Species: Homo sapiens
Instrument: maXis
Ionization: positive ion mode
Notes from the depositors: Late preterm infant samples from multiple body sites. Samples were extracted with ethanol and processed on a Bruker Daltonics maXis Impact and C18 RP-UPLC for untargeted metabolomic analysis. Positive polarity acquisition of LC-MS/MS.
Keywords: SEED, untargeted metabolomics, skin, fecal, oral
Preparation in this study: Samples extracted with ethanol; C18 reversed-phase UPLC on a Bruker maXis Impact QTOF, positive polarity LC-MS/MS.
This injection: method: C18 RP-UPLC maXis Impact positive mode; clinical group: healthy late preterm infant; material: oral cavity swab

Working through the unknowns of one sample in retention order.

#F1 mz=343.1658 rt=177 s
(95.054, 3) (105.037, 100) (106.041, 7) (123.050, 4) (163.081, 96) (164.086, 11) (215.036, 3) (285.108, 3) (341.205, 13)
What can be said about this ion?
Tentative composition C19H23N2O4+. This scan alone may not settle the call. Some main peaks are unassigned, so the spectrum may be mixed.

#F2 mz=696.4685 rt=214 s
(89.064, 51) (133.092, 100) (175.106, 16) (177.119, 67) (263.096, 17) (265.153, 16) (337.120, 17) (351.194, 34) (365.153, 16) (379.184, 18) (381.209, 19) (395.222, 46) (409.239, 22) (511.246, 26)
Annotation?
Not annotated.

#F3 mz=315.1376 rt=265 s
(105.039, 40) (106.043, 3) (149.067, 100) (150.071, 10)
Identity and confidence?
Tentative composition C17H19N2O4+. This scan alone may not settle the call.

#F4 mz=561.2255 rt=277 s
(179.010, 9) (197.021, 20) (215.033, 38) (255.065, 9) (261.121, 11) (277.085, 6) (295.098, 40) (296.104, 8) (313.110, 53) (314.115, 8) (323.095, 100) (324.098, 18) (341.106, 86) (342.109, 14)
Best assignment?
Candidate ion formulas, none certain: C31H33N2O8+, score 0.15.

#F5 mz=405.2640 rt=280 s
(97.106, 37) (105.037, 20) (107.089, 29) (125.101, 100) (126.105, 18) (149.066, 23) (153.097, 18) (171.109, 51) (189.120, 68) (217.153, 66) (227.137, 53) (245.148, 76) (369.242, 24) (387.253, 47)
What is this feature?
The ion is C24H37O5+. This scan alone may not settle the call. Some main peaks are unassigned, so the spectrum may be mixed.

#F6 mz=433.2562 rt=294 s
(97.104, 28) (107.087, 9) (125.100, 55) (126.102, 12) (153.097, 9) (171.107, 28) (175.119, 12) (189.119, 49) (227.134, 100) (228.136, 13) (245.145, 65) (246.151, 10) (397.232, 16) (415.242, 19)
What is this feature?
Neutral losses: 2 H2O to 397.232. By mass alone: 107.087 C8H11+.

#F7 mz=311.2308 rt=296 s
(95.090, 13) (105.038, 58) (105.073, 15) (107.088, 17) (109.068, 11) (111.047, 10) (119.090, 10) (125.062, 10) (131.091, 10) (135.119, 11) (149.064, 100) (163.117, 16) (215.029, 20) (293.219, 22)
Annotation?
Neutral losses: H2O to 293.219.

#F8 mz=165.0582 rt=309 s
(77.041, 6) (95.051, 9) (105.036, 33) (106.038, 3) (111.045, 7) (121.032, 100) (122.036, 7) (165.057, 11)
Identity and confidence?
Neutral losses: C2H4O2 to 105.036. Candidate ion formulas, none certain: C6H13O3S+, score 0.70. The first would be C6H12O3S as [M+H]+. Assuming C6H13O3S+: assigned ions: 121.032 C4H9O2S+, 111.045 C6H7O2+, 105.036 C4H9OS+, 77.041 C3H9S+.

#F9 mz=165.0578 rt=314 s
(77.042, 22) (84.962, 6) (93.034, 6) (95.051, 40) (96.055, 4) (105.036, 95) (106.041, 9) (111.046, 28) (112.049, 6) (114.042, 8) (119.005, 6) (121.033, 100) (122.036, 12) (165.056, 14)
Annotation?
Neutral losses: C2H4O2 to 105.036. Candidate ion formulas, none certain: C6H13O3S+, score 0.73. The first would be C6H12O3S as [M+H]+. Assuming C6H13O3S+: fragments: 121.033 C4H9O2S+, 111.046 C6H7O2+, 105.036 C4H9OS+, 95.051 C6H7O+, 93.034 C6H5O+, 77.042 C3H9S+.

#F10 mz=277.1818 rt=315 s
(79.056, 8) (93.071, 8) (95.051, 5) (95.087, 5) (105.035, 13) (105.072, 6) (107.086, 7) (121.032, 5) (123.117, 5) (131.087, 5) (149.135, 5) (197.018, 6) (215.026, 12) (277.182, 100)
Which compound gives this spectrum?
Tentative composition C17H25O3+.
Fragment ions: 277.182 C17H25O3+ precursor; 149.135 C11H17+ (C6H8O3 lost); 131.087 C10H11+ (C7H14O3 lost); 123.117 C9H15+ (C8H10O3 lost); 107.086 C8H11+ (C9H14O3 lost); 105.072 C8H9+ (C9H16O3 lost); 105.035 C7H5O+ (C10H20O2 lost); 95.087 C7H11+ (C10H14O3 lost); 95.051 C6H7O+ (C11H18O2 lost); 93.071 C7H9+ (C10H16O3 lost); 79.056 C6H7+ (C11H18O3 lost)

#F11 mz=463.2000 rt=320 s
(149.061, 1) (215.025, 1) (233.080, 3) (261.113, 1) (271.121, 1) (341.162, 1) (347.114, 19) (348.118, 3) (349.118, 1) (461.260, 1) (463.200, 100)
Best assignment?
Ion C22H32NaO9+, likely [M+Na]+ of C22H32O9; structure open. This scan alone may not settle the call.
Fragment ions: 463.200 C22H32NaO9+ precursor; 347.114 C16H20NaO7+ (C6H12O2 lost); 149.061 C9H9O2+

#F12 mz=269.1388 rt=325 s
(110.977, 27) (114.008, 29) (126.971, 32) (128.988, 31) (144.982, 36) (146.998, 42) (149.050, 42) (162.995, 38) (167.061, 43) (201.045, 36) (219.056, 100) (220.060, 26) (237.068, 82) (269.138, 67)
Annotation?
Reads as calcium adduct ion (CaC8H25N2O5+).

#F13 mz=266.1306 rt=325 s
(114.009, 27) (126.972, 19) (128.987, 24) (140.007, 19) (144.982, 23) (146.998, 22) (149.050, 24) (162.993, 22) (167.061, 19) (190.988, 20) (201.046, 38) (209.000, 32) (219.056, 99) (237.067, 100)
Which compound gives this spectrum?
No annotation.

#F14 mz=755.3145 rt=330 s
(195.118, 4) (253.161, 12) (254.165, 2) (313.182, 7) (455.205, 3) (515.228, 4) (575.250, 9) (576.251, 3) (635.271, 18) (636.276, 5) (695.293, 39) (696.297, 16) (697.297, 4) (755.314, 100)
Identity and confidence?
Neutral losses: C2H4O2 to 695.293, C6H12O6 to 575.250.

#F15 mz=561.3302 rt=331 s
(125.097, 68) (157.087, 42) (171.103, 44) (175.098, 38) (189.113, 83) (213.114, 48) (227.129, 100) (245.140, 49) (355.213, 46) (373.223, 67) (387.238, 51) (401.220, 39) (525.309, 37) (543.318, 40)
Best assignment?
Tentative composition C28H49O11+.
Fragment ions: 543.318 C28H47O10+ (H2O lost); 525.309 C28H45O9+ (2 H2O lost); 401.220 C20H33O8+ (C8H16O3 lost); 387.238 C20H35O7+ (C8H14O4 lost); 373.223 C19H33O7+ (C9H16O4 lost); 355.213 C19H31O6+; 245.140 C12H21O5+; 227.129 C12H19O4+; 213.114 C11H17O4+; 189.113 C9H17O4+; 175.098 C8H15O4+; 171.103 C9H15O3+; 157.087 C8H13O3+; 125.097 C8H13O+

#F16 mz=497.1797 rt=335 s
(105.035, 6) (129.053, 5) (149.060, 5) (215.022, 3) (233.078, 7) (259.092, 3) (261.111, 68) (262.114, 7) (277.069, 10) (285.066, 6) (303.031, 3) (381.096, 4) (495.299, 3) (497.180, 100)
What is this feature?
Ion C25H30NaO9+, likely [M+Na]+ of C25H30O9; structure open. Likely class: Benzene and substituted derivatives. This scan alone may not settle the call.
Fragment ions: 497.180 C25H30NaO9+ precursor; 381.096 C19H18NaO7+ (C6H12O2 lost); 259.092 C13H16NaO4+; 233.078 C11H14NaO4+; 149.060 C9H9O2+; 129.053 C4H10NaO3+; 105.035 C7H5O+

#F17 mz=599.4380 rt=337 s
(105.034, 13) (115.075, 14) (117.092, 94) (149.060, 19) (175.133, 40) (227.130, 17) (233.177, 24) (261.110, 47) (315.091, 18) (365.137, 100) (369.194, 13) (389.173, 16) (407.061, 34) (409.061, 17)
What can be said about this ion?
Tentative composition C30H63O11+.
Fragment ions: 261.110 C15H17O4+; 233.177 C12H25O4+; 227.130 C12H19O4+; 175.133 C9H19O3+; 149.060 C9H9O2+; 117.092 C6H13O2+; 115.075 C6H11O2+; 105.034 C7H5O+

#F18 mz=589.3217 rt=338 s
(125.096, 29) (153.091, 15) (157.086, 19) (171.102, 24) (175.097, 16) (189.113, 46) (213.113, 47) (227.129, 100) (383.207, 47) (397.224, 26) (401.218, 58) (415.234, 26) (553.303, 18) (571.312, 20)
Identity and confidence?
Tentative composition C29H49O12+.
Fragment ions: 571.312 C29H47O11+ (H2O lost); 553.303 C29H45O10+ (2 H2O lost); 415.234 C21H35O8+ (C8H14O4 lost); 401.218 C20H33O8+ (C9H16O4 lost); 397.224 C21H33O7+ (C8H16O5 lost); 383.207 C20H31O7+; 227.129 C12H19O4+; 213.113 C11H17O4+; 189.113 C9H17O4+; 175.097 C8H15O4+; 171.102 C9H15O3+; 157.086 C8H13O3+; 153.091 C9H13O2+; 125.096 C8H13O+

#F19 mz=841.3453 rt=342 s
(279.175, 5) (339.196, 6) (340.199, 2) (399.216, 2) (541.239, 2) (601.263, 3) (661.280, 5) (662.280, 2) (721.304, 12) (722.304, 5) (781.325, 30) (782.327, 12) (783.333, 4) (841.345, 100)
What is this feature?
Neutral losses: C2H4O2 to 781.325, C6H12O6 to 661.280.

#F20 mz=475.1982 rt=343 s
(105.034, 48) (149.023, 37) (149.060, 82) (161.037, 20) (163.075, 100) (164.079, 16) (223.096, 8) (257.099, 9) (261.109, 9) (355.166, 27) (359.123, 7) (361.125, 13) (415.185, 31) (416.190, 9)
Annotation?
Ion C25H31O9+, likely [M+H]+ of C25H30O9; structure open. Likely class: Benzene and substituted derivatives. This ion alone may not settle the call.
Fragment ions: 361.125 C19H21O7+ (C6H10O2 lost); 257.099 C19H13O+; 223.096 C12H15O4+; 163.075 C10H11O2+; 149.060 C9H9O2+; 149.023 C8H5O3+; 105.034 C7H5O+

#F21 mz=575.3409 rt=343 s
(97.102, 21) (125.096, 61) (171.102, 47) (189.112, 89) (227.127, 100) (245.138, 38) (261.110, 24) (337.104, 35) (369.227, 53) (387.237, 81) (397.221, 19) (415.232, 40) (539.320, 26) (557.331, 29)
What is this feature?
Tentative composition C29H51O11+.
Fragment ions: 557.331 C29H49O10+ (H2O lost); 539.320 C29H47O9+ (2 H2O lost); 415.232 C21H35O8+ (C8H16O3 lost); 397.221 C21H33O7+ (C8H18O4 lost); 387.237 C20H35O7+ (C9H16O4 lost); 369.227 C20H33O6+; 261.110 C15H17O4+; 245.138 C12H21O5+; 227.127 C12H19O4+; 189.112 C9H17O4+; 171.102 C9H15O3+; 125.096 C8H13O+; 97.102 C7H13+

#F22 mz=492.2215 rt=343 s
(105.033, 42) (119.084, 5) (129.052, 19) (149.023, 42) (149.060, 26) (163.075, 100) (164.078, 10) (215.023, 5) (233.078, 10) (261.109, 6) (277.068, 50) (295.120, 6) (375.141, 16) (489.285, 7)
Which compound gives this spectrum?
Ion C25H34NO9+, likely [M+NH4]+ of C25H30O9; structure open. Likely class: Benzene and substituted derivatives. This ion alone may not settle the call.
Fragment ions: 375.141 C20H23O7+ (C5H11NO2 lost); 295.120 C15H19O6+ (C10H15NO3 lost); 277.068 C14H13O6+; 163.075 C10H11O2+; 149.060 C9H9O2+; 149.023 C8H5O3+; 119.084 C9H11+; 105.033 C7H5O+

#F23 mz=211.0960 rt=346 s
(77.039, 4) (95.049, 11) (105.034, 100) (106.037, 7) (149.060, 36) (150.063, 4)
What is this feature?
[M+H]+ of C11H14O4, probably 2-(2-Hydroxyethoxy)ethyl benzoate, O=C(OCCOCCO)c1ccccc1. Likely class: Benzene and substituted derivatives.
Structure candidates for C11H14O4 [M+H]+, most likely first: 2-(2-Hydroxyethoxy)ethyl benzoate, O=C(OCCOCCO)c1ccccc1, p=75%; none of these, p=25%
Fragment ions: 149.060 C9H9O2+ (*CCOC(=O)c1ccccc1); 105.034 C7H5O+ benzoyl; 95.049 C6H7O+ (C5H8O3 lost)

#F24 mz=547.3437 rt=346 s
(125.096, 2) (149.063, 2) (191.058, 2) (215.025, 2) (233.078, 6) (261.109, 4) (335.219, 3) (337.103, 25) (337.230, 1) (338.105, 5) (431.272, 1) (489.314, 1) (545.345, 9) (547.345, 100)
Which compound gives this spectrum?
Tentative composition C28H51O10+. This scan alone may not settle the call.

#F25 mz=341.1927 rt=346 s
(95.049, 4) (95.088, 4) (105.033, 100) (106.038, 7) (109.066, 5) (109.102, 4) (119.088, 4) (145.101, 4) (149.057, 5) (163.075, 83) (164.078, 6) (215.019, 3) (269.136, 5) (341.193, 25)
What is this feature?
Candidate ion formulas, none certain: C13H29N2O8+, score 0.13.

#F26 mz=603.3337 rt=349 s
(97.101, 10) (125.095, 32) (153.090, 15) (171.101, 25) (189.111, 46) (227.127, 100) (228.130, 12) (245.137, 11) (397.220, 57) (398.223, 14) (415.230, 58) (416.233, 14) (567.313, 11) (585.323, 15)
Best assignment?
Tentative composition C30H51O12+. This ion alone may not settle the call.
Fragment ions: 585.323 C30H49O11+ (H2O lost); 567.313 C30H47O10+ (2 H2O lost); 415.230 C21H35O8+ (C9H16O4 lost); 397.220 C21H33O7+; 245.137 C12H21O5+; 227.127 C12H19O4+; 189.111 C9H17O4+; 171.101 C9H15O3+; 153.090 C9H13O2+; 125.095 C8H13O+; 97.101 C7H13+

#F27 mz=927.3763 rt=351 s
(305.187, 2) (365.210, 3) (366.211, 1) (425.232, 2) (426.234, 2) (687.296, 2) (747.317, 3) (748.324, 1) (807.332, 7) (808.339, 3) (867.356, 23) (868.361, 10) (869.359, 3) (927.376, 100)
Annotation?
Neutral losses: C2H4O2 to 867.356, C6H12O6 to 747.317.

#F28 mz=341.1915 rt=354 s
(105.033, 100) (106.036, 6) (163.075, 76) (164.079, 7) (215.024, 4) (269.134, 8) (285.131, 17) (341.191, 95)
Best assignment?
Neutral losses: C4H8 to 285.131. Candidate ion formulas, none certain: C13H29N2O8+, score 0.20.

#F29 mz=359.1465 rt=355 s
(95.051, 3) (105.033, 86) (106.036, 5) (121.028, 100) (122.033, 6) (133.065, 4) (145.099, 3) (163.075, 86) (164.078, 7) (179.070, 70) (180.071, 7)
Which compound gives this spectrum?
Ion C20H23O6+, likely [M+H]+ of C20H22O6; structure open. Likely class: Benzene and substituted derivatives. This scan alone may not settle the call.
Fragment ions: 179.070 C10H11O3+ (C10H12O3 lost); 163.075 C10H11O2+ (C10H12O4 lost); 133.065 C9H9O+; 121.028 C7H5O2+; 105.033 C7H5O+
